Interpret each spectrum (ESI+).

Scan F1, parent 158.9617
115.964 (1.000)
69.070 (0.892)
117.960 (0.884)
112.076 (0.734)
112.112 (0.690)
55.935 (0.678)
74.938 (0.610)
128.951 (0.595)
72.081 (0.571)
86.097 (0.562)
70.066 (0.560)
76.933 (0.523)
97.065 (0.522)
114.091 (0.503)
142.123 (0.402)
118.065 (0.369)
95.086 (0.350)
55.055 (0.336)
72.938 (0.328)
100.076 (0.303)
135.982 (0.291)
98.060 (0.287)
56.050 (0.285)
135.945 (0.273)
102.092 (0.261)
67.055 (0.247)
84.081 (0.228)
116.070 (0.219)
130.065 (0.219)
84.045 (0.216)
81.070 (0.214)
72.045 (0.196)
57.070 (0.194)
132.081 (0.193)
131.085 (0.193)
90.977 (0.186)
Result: Precursor loses CH2O to 128.951. No confident formula. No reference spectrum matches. Retention 160 s.

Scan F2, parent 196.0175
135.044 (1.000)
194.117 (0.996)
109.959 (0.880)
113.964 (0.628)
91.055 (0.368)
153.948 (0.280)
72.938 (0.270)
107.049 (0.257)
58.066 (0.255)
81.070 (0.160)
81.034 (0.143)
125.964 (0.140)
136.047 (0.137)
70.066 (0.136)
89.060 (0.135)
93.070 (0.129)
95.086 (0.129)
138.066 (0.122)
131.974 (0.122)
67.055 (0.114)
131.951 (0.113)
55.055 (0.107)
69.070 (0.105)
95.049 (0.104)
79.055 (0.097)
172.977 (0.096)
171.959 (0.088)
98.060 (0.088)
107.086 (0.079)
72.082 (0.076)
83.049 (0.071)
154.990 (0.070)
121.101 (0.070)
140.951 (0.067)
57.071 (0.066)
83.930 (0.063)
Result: Likely inorganic or metal-containing ion. A better scan would help confirm this. (p = 0.78). Retention 160 s.

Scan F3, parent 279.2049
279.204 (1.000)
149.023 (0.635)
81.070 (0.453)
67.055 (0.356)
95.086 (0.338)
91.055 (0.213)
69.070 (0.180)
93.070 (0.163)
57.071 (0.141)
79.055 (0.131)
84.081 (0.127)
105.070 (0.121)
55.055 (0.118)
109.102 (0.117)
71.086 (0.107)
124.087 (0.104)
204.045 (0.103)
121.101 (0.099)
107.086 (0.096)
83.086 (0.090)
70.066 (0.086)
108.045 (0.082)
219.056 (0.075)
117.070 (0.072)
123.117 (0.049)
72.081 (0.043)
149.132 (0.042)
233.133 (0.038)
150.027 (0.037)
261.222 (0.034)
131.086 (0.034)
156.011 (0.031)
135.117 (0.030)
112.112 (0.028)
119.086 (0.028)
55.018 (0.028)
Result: By mass alone: 149.132 C11H17+, 123.117 C9H15+, 109.102 C8H13+, 108.045 C6H6NO+, 95.086 C7H11+, 84.081 C5H10N+, 83.086 C6H11+, 81.070 C6H9+, 79.055 C6H7+, 72.081 C4H10N+, 71.086 C5H11+, 70.066 C4H8N+, 69.070 C5H9+, 67.055 C5H7+, 57.071 C4H9+. Commonly read as 84.081 (lysine or pipecolate immonium), though other structures fit. No confident formula. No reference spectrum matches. Retention 161 s.

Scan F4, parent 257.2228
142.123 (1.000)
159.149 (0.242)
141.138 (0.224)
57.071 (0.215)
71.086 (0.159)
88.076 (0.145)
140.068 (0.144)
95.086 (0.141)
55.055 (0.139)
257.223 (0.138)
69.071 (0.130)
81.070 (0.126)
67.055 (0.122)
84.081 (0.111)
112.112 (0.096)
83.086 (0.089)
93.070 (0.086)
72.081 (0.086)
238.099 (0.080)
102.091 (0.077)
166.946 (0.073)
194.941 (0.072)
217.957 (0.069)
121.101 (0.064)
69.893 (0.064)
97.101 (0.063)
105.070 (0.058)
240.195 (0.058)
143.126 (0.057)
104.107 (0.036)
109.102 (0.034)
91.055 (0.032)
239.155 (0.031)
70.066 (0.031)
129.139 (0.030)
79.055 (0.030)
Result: Ion formula probably C14H29N2O2+. This ion alone may not settle the call. (p = 0.79). Retention 161 s.
Peak assignments: 55.055: C4H7+; 57.071: C4H9+; 67.055: C5H7+ loss of C9H22N2O2; 69.071: C5H9+ loss of C9H20N2O2; 71.086: C5H11+ loss of C9H18N2O2; 72.081: C4H10N+ loss of C10H19NO2; 81.070: C6H9+ loss of C8H20N2O2; 83.086: C6H11+ loss of C8H18N2O2; 84.081: C5H10N+ loss of C9H19NO2; 88.076: C4H10NO+ loss of C10H19NO; 93.070: C7H9+ loss of C7H20N2O2; 95.086: C7H11+ loss of C7H18N2O2; 97.101: C7H13+ loss of C7H16N2O2; 102.091: C5H12NO+ loss of C9H17NO; 105.070: C8H9+ loss of C6H20N2O2; 112.112: C7H14N+ loss of C7H15NO2; 121.101: C9H13+ loss of C5H16N2O2; 141.138: C8H17N2+ loss of C6H12O2; 142.123: C8H16NO+ loss of C6H13NO; 159.149: C8H19N2O+ loss of C6H10O; 257.223: C14H29N2O2+ precursor

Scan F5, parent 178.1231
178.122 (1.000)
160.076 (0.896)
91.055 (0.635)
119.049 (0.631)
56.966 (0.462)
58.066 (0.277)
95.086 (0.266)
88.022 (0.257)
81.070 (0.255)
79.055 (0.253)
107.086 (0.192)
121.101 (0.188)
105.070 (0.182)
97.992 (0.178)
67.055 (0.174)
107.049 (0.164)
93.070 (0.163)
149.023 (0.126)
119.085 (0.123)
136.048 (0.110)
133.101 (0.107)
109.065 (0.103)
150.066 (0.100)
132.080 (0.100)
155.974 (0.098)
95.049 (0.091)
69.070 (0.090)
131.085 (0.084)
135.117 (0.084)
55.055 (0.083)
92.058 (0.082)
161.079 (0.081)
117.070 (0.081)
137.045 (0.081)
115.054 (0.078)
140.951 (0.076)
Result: Ion formula probably C11H16NO+. (p = 0.55). Retention 162 s.
Peak assignments: 55.055: C4H7+ loss of C7H9NO; 58.066: C3H8N+ loss of C8H8O; 67.055: C5H7+ loss of C6H9NO; 69.070: C5H9+ loss of C6H7NO; 79.055: C6H7+ loss of C5H9NO; 81.070: C6H9+ loss of C5H7NO; 91.055: C7H7+ loss of C4H9NO; 93.070: C7H9+ loss of C4H7NO; 95.049: C6H7O+ loss of C5H9N; 95.086: C7H11+ loss of C4H5NO; 105.070: C8H9+ loss of C3H7NO; 107.049: C7H7O+ loss of C4H9N; 107.086: C8H11+ loss of C3H5NO; 109.065: C7H9O+ loss of C4H7N; 115.054: C9H7+ loss of C2H9NO; 117.070: C9H9+ loss of C2H7NO; 119.049: C8H7O+ loss of C3H9N; 119.085: C9H11+ loss of C2H5NO; 121.101: C9H13+ loss of C2H3NO; 131.085: C10H11+ loss of CH5NO; 132.080: C9H10N+ loss of C2H6O; 133.101: C10H13+ loss of CH3NO; 135.117: C10H15+ loss of HNCO; 178.122: C11H16NO+ precursor

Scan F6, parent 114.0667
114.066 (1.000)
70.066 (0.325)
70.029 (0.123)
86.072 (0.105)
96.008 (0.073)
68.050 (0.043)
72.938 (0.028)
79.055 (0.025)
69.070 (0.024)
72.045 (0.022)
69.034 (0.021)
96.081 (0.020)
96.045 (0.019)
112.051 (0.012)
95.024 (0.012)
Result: Likely formula C4H7N3O ([M+H]+, ion C4H8N3O+). Retention 163 s.

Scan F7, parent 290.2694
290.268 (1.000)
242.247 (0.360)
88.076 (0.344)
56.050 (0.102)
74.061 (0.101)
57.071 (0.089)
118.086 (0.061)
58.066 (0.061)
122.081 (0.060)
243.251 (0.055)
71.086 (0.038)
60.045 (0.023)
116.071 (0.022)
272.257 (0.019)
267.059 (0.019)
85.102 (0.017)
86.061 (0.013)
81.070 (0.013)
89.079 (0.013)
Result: Likely formula C16H35NO3 ([M+H]+, ion C16H36NO3+). Class: Organonitrogen compounds. (p = 0.89). Retention 163 s.
Peak assignments: 56.050: C3H6N+; 57.071: C4H9+; 58.066: C3H8N+; 60.045: C2H6NO+; 71.086: C5H11+; 74.061: C3H8NO+; 85.102: C6H13+; 88.076: C4H10NO+; 116.071: C5H10NO2+ loss of C11H26O; 118.086: C5H12NO2+ loss of C11H24O; 122.081: C4H12NO3+ loss of C12H24; 290.268: C16H36NO3+ precursor
Possible structures for C16H35NO3 [M+H]+ (probability): 49% N,N-bis(2-hydroxyethyl)dodecan-1-amine oxide, CCCCCCCCCCCC[N+]([O-])(CCO)CCO; 51% not listed

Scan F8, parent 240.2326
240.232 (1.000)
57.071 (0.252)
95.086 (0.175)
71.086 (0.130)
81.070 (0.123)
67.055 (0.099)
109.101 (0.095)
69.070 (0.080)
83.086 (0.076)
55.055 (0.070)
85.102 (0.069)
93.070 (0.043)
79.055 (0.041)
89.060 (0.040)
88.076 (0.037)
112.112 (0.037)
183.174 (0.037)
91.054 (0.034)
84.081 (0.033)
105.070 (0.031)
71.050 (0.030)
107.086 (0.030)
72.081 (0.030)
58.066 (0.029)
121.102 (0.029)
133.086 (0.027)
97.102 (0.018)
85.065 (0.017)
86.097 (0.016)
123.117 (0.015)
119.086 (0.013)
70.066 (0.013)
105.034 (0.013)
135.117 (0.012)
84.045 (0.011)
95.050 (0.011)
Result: Likely formula C15H29NO ([M+H]+, ion C15H30NO+). (p = 0.74). Retention 163 s.
Peak assignments: 55.055: C4H7+ loss of C11H23NO; 57.071: C4H9+ loss of C11H21NO; 58.066: C3H8N+ loss of C12H22O; 67.055: C5H7+ loss of C10H23NO; 69.070: C5H9+ loss of C10H21NO; 70.066: C4H8N+ loss of C11H22O; 71.050: C4H7O+ loss of C11H23N; 71.086: C5H11+ loss of C10H19NO; 72.081: C4H10N+ loss of C11H20O; 79.055: C6H7+ loss of C9H23NO; 81.070: C6H9+ loss of C9H21NO; 83.086: C6H11+ loss of C9H19NO; 84.045: C4H6NO+ loss of C11H24; 84.081: C5H10N+ loss of C10H20O; 85.065: C5H9O+ loss of C10H21N; 85.102: C6H13+ loss of C9H17NO; 86.097: C5H12N+ loss of C10H18O; 88.076: C4H10NO+ loss of C11H20; 91.054: C7H7+ loss of C8H23NO; 93.070: C7H9+ loss of C8H21NO; 95.050: C6H7O+ loss of C9H23N; 95.086: C7H11+ loss of C8H19NO; 97.102: C7H13+ loss of C8H17NO; 105.070: C8H9+ loss of C7H21NO; 107.086: C8H11+ loss of C7H19NO; 109.101: C8H13+ loss of C7H17NO; 112.112: C7H14N+ loss of C8H16O; 119.086: C9H11+ loss of C6H19NO; 121.102: C9H13+ loss of C6H17NO; 123.117: C9H15+ loss of C6H15NO; 183.174: C12H23O+ loss of C3H7N; 240.232: C15H30NO+ precursor

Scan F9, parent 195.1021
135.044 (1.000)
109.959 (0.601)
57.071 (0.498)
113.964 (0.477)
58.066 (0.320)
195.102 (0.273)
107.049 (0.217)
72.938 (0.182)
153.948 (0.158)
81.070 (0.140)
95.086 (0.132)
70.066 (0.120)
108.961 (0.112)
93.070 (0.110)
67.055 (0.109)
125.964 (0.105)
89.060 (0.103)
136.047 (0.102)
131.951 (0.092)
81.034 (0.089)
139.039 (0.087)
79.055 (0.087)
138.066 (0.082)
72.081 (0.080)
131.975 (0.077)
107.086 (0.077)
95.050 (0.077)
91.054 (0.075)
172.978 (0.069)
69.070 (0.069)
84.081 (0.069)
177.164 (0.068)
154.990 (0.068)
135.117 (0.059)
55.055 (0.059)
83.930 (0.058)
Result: By mass alone: 139.039 C7H7O3+, 138.066 C6H8N3O+, 135.117 C10H15+, 107.086 C8H11+, 107.049 C7H7O+, 95.086 C7H11+, 95.050 C6H7O+, 93.070 C7H9+, 91.054 C7H7+, 89.060 C4H9O2+, 84.081 C5H10N+, 81.070 C6H9+, 81.034 C5H5O+, 79.055 C6H7+, 72.081 C4H10N+, 70.066 C4H8N+, 69.070 C5H9+, 67.055 C5H7+, 55.055 C4H7+. No confident formula. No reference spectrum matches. Retention 164 s.

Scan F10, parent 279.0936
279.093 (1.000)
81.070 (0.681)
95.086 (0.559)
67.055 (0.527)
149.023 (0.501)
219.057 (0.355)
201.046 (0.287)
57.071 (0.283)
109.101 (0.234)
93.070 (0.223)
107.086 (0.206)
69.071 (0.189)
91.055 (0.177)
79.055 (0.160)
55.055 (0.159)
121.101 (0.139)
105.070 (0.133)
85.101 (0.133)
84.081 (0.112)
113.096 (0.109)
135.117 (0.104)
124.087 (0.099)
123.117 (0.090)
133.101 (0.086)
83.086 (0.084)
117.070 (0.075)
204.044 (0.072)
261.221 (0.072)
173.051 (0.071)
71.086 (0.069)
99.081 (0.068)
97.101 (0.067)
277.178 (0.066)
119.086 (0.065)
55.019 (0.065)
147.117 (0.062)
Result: Precursor loses C6H6 to 201.046. By mass alone: 113.096 C7H13O+, 99.081 C6H11O+, 97.101 C7H13+, 95.086 C7H11+, 93.070 C7H9+, 91.055 C7H7+, 85.101 C6H13+, 84.081 C5H10N+, 83.086 C6H11+, 79.055 C6H7+, 71.086 C5H11+, 69.071 C5H9+, 67.055 C5H7+. Commonly read as 91.055 (benzyl or tropylium), 84.081 (lysine or pipecolate immonium), though other structures fit. Formula candidates: C8H15N4O7+, score 0.13. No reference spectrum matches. Retention 165 s.

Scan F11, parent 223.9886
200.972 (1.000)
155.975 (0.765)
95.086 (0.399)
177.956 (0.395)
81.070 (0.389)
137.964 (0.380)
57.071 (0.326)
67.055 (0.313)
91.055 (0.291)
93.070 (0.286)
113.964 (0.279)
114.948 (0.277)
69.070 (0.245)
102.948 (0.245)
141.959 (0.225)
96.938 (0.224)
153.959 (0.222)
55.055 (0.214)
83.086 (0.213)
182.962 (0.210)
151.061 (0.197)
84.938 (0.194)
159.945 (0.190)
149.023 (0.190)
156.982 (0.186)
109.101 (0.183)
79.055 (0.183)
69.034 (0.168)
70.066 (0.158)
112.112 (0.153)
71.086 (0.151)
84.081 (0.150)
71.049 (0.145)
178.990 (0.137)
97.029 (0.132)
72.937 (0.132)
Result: Likely inorganic or metal-containing ion. A better scan would help confirm this. (p = 0.78). Retention 165 s.

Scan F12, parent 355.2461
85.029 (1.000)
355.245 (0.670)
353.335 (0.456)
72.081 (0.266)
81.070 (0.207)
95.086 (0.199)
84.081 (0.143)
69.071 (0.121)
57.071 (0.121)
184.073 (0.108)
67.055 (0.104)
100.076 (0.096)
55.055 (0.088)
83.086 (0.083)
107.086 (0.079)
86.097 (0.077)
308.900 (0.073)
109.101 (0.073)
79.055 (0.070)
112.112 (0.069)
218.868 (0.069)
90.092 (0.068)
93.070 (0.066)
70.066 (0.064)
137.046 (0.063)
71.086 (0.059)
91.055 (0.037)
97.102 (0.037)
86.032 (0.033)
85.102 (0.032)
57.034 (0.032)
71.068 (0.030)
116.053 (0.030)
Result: By mass alone: 137.046 C5H5N4O+, 112.112 C7H14N+, 109.101 C8H13+, 107.086 C8H11+, 100.076 C5H10NO+, 95.086 C7H11+, 93.070 C7H9+, 90.092 C4H12NO+, 86.097 C5H12N+, 85.029 C4H5O2+, 84.081 C5H10N+, 83.086 C6H11+, 81.070 C6H9+, 79.055 C6H7+, 72.081 C4H10N+, 71.086 C5H11+, 70.066 C4H8N+, 69.071 C5H9+, 67.055 C5H7+, 55.055 C4H7+. No confident formula. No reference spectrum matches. Retention 166 s.

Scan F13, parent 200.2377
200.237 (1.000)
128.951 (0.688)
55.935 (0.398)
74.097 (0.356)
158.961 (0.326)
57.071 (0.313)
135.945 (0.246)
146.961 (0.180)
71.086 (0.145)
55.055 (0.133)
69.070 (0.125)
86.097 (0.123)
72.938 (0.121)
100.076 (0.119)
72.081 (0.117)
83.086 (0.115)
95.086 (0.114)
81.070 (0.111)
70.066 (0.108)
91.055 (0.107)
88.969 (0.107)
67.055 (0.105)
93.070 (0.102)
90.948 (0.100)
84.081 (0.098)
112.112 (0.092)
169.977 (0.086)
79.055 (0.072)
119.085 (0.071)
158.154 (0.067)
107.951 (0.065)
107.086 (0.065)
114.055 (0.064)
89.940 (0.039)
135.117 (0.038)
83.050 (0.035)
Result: Ion formula probably C13H30N+. Retention 166 s.

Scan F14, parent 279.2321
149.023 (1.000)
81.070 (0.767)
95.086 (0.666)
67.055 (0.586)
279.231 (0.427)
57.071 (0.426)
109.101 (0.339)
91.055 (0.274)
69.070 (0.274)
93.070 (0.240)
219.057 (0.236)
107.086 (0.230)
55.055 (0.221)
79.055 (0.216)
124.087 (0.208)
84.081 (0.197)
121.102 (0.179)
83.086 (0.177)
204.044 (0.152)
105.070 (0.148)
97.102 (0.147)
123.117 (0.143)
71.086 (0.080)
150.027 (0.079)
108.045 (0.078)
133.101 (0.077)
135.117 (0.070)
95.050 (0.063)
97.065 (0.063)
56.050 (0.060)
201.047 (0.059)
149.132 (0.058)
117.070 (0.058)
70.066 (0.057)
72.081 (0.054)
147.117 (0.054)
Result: By mass alone: 149.132 C11H17+, 147.117 C11H15+, 135.117 C10H15+, 123.117 C9H15+, 121.102 C9H13+, 109.101 C8H13+, 107.086 C8H11+, 105.070 C8H9+, 97.102 C7H13+, 97.065 C6H9O+, 95.086 C7H11+, 95.050 C6H7O+, 93.070 C7H9+, 91.055 C7H7+, 83.086 C6H11+, 81.070 C6H9+, 79.055 C6H7+, 72.081 C4H10N+, 71.086 C5H11+, 70.066 C4H8N+, 69.070 C5H9+, 67.055 C5H7+, 55.055 C4H7+. Commonly read as 91.055 (benzyl or tropylium), though other structures fit. No confident formula. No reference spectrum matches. Retention 167 s.

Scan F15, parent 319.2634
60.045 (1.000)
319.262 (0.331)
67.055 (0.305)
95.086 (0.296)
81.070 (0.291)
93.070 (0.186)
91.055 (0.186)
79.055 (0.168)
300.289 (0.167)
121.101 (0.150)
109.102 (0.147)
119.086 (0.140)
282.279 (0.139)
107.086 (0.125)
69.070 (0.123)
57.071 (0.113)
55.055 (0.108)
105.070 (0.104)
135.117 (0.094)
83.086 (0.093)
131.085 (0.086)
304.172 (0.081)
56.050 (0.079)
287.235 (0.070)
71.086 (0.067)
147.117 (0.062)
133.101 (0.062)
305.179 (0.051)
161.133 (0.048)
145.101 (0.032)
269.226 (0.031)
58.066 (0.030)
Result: Composition C21H35O2+; not identified further. (p = 0.99). Retention 167 s.
Peak assignments: 55.055: C4H7+; 57.071: C4H9+; 67.055: C5H7+; 69.070: C5H9+; 71.086: C5H11+; 79.055: C6H7+; 81.070: C6H9+; 83.086: C6H11+; 91.055: C7H7+; 93.070: C7H9+; 95.086: C7H11+; 105.070: C8H9+; 107.086: C8H11+; 109.102: C8H13+; 119.086: C9H11+; 121.101: C9H13+ loss of C12H22O2; 131.085: C10H11+ loss of C11H24O2; 133.101: C10H13+ loss of C11H22O2; 135.117: C10H15+ loss of C11H20O2; 147.117: C11H15+ loss of C10H20O2; 161.133: C12H17+ loss of C9H18O2; 319.262: C21H35O2+ precursor

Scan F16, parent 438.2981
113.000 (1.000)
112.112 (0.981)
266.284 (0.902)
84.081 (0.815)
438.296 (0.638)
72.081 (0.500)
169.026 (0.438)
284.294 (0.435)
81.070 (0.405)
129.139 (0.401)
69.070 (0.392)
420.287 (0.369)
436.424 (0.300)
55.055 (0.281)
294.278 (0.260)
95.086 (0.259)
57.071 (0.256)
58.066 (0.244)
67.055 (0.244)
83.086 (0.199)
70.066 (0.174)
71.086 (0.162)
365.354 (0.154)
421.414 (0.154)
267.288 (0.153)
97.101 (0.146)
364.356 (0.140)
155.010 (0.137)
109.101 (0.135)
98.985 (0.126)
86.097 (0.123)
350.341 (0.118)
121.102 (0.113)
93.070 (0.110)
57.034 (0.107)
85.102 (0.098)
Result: Probably LPE O-16:1, C21H44NO6P, as [M+H]+. (p = 0.85). Retention 167 s.
Peak assignments: 55.055: C4H7+; 57.034: C3H5O+; 57.071: C4H9+; 58.066: C3H8N+; 67.055: C5H7+; 69.070: C5H9+; 70.066: C4H8N+; 71.086: C5H11+; 72.081: C4H10N+; 81.070: C6H9+; 83.086: C6H11+; 84.081: C5H10N+; 85.102: C6H13+; 86.097: C5H12N+; 93.070: C7H9+; 95.086: C7H11+; 97.101: C7H13+; 98.985: H4O4P+; 109.101: C8H13+; 112.112: C7H14N+; 113.000: CH6O4P+; 121.102: C9H13+; 155.010: C3H8O5P+; 169.026: C4H10O5P+; 438.296: C21H45NO6P+ precursor

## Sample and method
Acquired on: Q Exactive Plus
Method: C8 reverse phase, positive mode ddMS2, Q Exactive Plus
Run type: blank
Study: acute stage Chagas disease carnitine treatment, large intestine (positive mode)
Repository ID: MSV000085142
